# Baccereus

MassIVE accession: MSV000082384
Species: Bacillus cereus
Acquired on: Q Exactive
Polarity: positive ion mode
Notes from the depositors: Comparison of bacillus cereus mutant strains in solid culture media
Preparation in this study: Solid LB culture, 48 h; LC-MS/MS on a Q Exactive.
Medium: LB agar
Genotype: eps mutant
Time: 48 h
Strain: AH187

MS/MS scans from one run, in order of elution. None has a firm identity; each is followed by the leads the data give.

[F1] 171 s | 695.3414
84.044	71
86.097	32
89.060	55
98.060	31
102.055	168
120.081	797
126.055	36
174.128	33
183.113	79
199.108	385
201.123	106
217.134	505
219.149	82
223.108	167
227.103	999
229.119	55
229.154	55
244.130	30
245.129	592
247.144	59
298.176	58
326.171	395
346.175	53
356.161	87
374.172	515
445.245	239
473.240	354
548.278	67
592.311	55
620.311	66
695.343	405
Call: Likely formula C35H46N6O9 ([M+H]+, ion C35H47N6O9+). Likely class: Polypeptides. Confidence 0.88.
Ranked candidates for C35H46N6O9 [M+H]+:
  CC(C)C(NC(=O)C(CCC(=O)O)NC(=O)C1CCCN1C(=O)C(N)Cc1ccccc1)C(=O)NC(Cc1ccccc1)C(=O)NCC(=O)O (in silico) (20%)
  something else (80%)
Peak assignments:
  84.044 = C4H6NO+
  102.055 = C4H8NO2+
  120.081 = C8H10N+
  183.113 = C9H15N2O2+
  199.108 = C9H15N2O3+
  201.123 = C9H17N2O3+
  217.134 = C13H17N2O+
  219.149 = C13H19N2O+
  223.108 = C11H15N2O3+
  227.103 = C10H15N2O4+
  229.154 = C11H21N2O3+
  245.129 = C14H17N2O2+
  247.144 = C14H19N2O2+
  298.176 = C14H24N3O4+
  326.171 = C15H24N3O5+
  356.161 = C19H22N3O4+
  374.172 = C19H24N3O5+
  473.240 = C24H33N4O6+
  548.278 = C31H38N3O6+
  620.311 = C33H42N5O7+ (loss of C2H5NO2)
  695.343 = C35H47N6O9+ (precursor)

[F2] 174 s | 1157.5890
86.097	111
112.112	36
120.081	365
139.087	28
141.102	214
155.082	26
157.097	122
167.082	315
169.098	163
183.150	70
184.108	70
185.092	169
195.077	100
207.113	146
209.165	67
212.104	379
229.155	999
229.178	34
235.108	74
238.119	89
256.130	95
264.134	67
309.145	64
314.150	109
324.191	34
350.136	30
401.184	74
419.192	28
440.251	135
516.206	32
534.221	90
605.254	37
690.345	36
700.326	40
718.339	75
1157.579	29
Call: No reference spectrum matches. No confident formula. Fragments with one fitting formula: 167.082 C8H11N2O2+, 157.097 C7H13N2O2+, 141.102 C7H13N2O+, 120.081 C8H10N+, 86.097 C5H12N+. Often a marker: 120.081 (phenylalanine immonium); isomers are possible.

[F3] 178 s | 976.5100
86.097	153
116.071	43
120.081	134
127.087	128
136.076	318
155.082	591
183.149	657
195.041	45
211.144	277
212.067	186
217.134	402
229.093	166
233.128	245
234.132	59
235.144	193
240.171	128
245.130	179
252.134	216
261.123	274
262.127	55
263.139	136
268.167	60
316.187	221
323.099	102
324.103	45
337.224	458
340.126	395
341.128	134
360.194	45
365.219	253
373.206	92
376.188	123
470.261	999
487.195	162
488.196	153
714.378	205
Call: Ion formula probably C49H70N9O12+. Confidence 0.59.
Peak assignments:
  86.097 = C5H12N+
  116.071 = C5H10NO2+
  120.081 = C8H10N+
  127.087 = C6H11N2O+
  136.076 = C8H10NO+
  155.082 = C7H11N2O2+
  183.149 = C10H19N2O+
  211.144 = C11H19N2O2+
  212.067 = C8H10N3O4+
  217.134 = C13H17N2O+
  229.093 = C8H13N4O4+
  233.128 = C13H17N2O2+
  235.144 = C13H19N2O2+
  240.171 = C12H22N3O2+
  245.130 = C14H17N2O2+
  252.134 = C12H18N3O3+
  261.123 = C14H17N2O3+
  263.139 = C14H19N2O3+

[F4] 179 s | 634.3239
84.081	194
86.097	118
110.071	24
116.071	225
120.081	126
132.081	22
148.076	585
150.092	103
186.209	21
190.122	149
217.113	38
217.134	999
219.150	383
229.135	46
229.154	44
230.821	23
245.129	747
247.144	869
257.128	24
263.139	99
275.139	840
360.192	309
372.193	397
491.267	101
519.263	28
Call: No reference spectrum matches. No confident formula. Fragments with one fitting formula: 150.092 C9H12NO+, 120.081 C8H10N+, 116.071 C5H10NO2+, 86.097 C5H12N+, 84.081 C5H10N+. Often a marker: 84.081 (lysine or pipecolate immonium); isomers are possible.

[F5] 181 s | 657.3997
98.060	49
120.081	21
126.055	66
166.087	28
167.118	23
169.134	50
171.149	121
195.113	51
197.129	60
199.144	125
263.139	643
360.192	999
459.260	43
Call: Likely CC(C)C(N)C(=O)NC(C(=O)NC(C(=O)N1CCCC1C(=O)N1CCCC1C(=O)NC(Cc1ccccc1)C(=O)O)C(C)C)C(C)C or a close isomer (C34H52N6O7, [M+H]+). Likely class: Polypeptides. Confidence 0.72.
Ranked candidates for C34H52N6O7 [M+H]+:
  CC(C)C(N)C(=O)NC(C(=O)NC(C(=O)N1CCCC1C(=O)N1CCCC1C(=O)NC(Cc1ccccc1)C(=O)O)C(C)C)C(C)C (72%)
  something else (28%)
Peak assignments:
  98.060 = C5H8NO+
  126.055 = C6H8NO2+
  169.134 = C9H17N2O+
  171.149 = C9H19N2O+
  195.113 = C10H15N2O2+
  197.129 = C10H17N2O2+
  199.144 = C10H19N2O2+
  263.139 = C14H19N2O3+
  360.192 = C19H26N3O4+
  459.260 = C24H35N4O5+

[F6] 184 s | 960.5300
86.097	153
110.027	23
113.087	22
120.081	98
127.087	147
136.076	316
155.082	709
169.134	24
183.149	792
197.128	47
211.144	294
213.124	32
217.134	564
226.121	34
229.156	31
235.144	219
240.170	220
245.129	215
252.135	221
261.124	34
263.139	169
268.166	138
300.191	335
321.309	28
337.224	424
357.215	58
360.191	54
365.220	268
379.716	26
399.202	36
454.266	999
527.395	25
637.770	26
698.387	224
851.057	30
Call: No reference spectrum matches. No confident formula. Fragments with one fitting formula: 155.082 C7H11N2O2+, 136.076 C8H10NO+, 127.087 C6H11N2O+, 120.081 C8H10N+, 86.097 C5H12N+. Often a marker: 136.076 (tyrosine immonium), 86.097 (leucine or isoleucine immonium); isomers are possible.

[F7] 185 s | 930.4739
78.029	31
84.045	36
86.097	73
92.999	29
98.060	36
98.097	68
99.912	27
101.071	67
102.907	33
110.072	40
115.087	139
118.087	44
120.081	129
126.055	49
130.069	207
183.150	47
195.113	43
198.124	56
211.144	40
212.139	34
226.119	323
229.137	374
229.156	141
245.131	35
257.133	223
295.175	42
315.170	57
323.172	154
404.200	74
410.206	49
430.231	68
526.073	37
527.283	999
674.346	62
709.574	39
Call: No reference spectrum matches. No confident formula. Fragments with one fitting formula: 120.081 C8H10N+, 115.087 C5H11N2O+, 101.071 C4H9N2O+, 98.097 C6H12N+, 86.097 C5H12N+.

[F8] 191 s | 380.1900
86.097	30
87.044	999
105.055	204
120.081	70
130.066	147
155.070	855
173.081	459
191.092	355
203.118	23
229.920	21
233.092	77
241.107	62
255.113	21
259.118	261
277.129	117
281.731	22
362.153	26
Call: Likely CC(O)CC(=O)OC(C)CC(=O)OC(C)CC(=O)OC(C)CC(=O)O (C16H26O9, [M+NH4]+). Likely class: Carboxylic acids and derivatives. Confidence 0.70.
Ranked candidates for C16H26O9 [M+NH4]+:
  CC(O)CC(=O)OC(C)CC(=O)OC(C)CC(=O)OC(C)CC(=O)O (70%)
  something else (30%)
Peak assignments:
  87.044 = C4H7O2+
  105.055 = C4H9O3+
  155.070 = C8H11O3+
  173.081 = C8H13O4+
  191.092 = C8H15O5+
  259.118 = C12H19O6+
  277.129 = C12H21O7+
